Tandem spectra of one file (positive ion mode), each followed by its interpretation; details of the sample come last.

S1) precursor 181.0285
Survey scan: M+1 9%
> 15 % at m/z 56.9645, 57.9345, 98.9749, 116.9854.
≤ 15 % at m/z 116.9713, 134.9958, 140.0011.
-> Likely inorganic or metal-containing ion. It comes off at 7.0 min. CE 35.

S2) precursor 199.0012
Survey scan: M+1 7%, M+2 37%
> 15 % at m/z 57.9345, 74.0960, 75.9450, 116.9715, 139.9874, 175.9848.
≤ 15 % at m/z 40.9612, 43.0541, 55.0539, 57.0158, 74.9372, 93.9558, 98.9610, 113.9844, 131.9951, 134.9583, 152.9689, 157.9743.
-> Likely inorganic or metal-containing ion. It comes off at 7.0 min. CE 35.

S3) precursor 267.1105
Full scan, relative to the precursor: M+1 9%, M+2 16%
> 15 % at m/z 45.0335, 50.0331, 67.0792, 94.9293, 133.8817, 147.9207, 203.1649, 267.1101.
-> Composition C11H20KN2O3+; not identified further. This ion alone may not settle the call. Much of the strong signal is not assigned to this ion. It comes off at 7.0 min. CE 35.

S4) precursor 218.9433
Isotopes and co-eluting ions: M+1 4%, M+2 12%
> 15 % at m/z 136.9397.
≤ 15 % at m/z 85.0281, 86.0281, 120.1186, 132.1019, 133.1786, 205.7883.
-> Likely salt cluster ion: C2H6O6PNaK+. This scan alone may not settle the call. It comes off at 6.8 min. CE 35.

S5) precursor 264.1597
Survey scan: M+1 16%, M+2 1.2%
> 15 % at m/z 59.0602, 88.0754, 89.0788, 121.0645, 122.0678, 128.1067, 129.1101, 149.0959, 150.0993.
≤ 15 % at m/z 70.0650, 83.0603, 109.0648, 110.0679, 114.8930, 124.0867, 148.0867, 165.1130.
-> Likely formula C15H21NO3 ([M+H]+, ion C15H22NO3+). Much of the strong signal is not assigned to this ion. It comes off at 7.0 min. CE 35.

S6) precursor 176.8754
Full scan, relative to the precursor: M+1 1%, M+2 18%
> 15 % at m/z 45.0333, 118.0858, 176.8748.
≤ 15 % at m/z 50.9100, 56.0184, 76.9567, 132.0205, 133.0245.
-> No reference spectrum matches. Formula: undetermined. It comes off at 6.9 min. CE 35.

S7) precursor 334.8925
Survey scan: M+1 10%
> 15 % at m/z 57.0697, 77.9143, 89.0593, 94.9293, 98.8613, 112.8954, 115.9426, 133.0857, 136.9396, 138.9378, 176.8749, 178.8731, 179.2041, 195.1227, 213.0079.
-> Likely inorganic or metal-containing ion. It comes off at 7.0 min. CE 35.

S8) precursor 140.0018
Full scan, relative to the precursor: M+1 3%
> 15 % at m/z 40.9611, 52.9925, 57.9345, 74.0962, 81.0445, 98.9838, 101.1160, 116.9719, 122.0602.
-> Likely inorganic or metal-containing ion. It comes off at 7.0 min. CE 35.

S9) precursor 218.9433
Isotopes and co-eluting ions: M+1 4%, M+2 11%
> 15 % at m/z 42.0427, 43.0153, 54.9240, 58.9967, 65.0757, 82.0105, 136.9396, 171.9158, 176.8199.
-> Likely salt cluster ion: C2H6O6PNaK+. This scan alone may not settle the call. It comes off at 7.0 min. CE 35.

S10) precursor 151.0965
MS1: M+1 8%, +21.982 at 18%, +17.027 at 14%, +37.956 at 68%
> 15 % at m/z 45.0333 [C2H5O+ (C4H10O3 lost)], 56.0492, 57.0525, 61.0104.
≤ 15 % at m/z 42.0336, 62.0097, 62.0137, 89.0593 [C4H9O2+ (C2H6O2 lost)], 105.0557.
-> Tentatively Triethylene glycol, OCCOCCOCCO (C6H14O4, [M+H]+). Likely class: Organooxygen compounds. It comes off at 7.0 min. CE 35.
Chance of each structure for C6H14O4 [M+H]+: Triethylene glycol, OCCOCCOCCO 63% | 1-[1-(2-hydroxyethoxy)ethoxy]ethanol, CC(O)OC(C)OCCO 5% | 1-[1-(1-hydroxyethoxy)ethoxy]ethanol, CC(O)OC(C)OC(C)O 4% | none of these 28%

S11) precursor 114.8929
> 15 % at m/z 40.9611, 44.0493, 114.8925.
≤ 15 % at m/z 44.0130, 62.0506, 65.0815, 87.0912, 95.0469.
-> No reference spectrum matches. Formula: undetermined. It comes off at 6.9 min. CE 35.

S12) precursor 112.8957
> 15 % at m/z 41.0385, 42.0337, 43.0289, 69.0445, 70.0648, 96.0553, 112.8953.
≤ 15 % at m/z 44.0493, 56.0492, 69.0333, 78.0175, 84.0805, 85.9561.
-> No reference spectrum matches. Formula: undetermined. It comes off at 6.8 min. CE 35.

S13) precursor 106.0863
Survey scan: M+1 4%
> 15 % at m/z 58.0649 [C3H8N+ (CH4O2 lost)], 106.0859 [C4H12NO2+ precursor].
≤ 15 % at m/z 42.0336 [C2H4N+ (C2H8O2 lost)], 44.0493 [C2H6N+ (C2H6O2 lost)], 45.0333 [C2H5O+ (C2H7NO lost)], 70.0648 [C4H8N+ (2 H2O lost)], 88.0753 [C4H10NO+ (H2O lost)].
-> Likely Diethanolamine, OCCNCCO (C4H11NO2, [M+H]+). It comes off at 6.9 min. CE 35.
Chance of each structure for C4H11NO2 [M+H]+: Diethanolamine, OCCNCCO 75% | none of these 25%

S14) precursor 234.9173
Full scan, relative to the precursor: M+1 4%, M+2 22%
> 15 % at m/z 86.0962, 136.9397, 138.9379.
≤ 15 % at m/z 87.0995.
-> Likely inorganic or metal-containing ion. It comes off at 6.9 min. CE 35.

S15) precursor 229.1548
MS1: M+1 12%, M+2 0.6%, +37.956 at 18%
> 15 % at m/z 58.0648 [C3H8N+ (C8H13NO3 lost)], 60.0805 [C3H10N+ (C8H11NO3 lost)], 70.0648 [C4H8N+ (C7H13NO3 lost)], 71.0682, 142.0860 [C7H12NO2+ (C4H9NO lost)], 143.0892.
≤ 15 % at m/z 59.0683, 61.0839, 70.1004, 79.9133, 107.0603 [C6H7N2+ (C5H14O3 lost)], 114.0546 [C5H8NO2+ (C6H13NO lost)], 115.0580, 125.0786, 130.0910.
-> Tentatively Tmap, CC(C(=O)N1CCCC1C(=O)[O-])[N+](C)(C)C or a related isomer (C11H21N2O3, [M]+). Likely class: Carboxylic acids and derivatives. It comes off at 7.0 min. CE 35.
Chance of each structure for C11H20N2O3 [M]+: Tmap, CC(C(=O)N1CCCC1C(=O)[O-])[N+](C)(C)C 50% | none of these 50%

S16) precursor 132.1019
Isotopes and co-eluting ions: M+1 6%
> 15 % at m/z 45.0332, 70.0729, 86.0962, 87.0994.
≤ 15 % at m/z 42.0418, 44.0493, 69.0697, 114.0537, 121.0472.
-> Composition C6H14NO2+; not identified further. Much of the strong signal is not assigned to this ion. It comes off at 6.8 min. CE 35.

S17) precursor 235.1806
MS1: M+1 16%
> 15 % at m/z 86.0961 [C5H12N+ (C9H11NO lost)].
≤ 15 % at m/z 58.0648 [C3H8N+ (C11H15NO lost)].
-> Likely formula C14H22N2O ([M+H]+, ion C14H23N2O+). It comes off at 7.0 min. CE 35.

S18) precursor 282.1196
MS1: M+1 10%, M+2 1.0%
> 15 % at m/z 150.0770 [C6H8N5+ (C5H8O4 lost)], 151.0741, 151.0803.
-> Composition C11H16N5O4+; not identified further. It comes off at 7.0 min. CE 35.

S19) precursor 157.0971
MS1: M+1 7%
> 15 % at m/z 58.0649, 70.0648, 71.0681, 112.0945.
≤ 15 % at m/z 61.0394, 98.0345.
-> Composition C7H13N2O2+; not identified further. Much of the strong signal is not assigned to this ion. It comes off at 7.0 min. CE 35.

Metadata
Organism or sample type: Homo sapiens
Mass spectrometer: Thermo Orbitrap Fusion Lumos Tribrid
Treatment: CD19 CAR T cell therapy
Material: bone marrow serum
Clinical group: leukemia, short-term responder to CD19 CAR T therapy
Method: HILIC positive
Time: day 28 after CAR T infusion
Sample metadata: sample source: Bone marrow serum
Title: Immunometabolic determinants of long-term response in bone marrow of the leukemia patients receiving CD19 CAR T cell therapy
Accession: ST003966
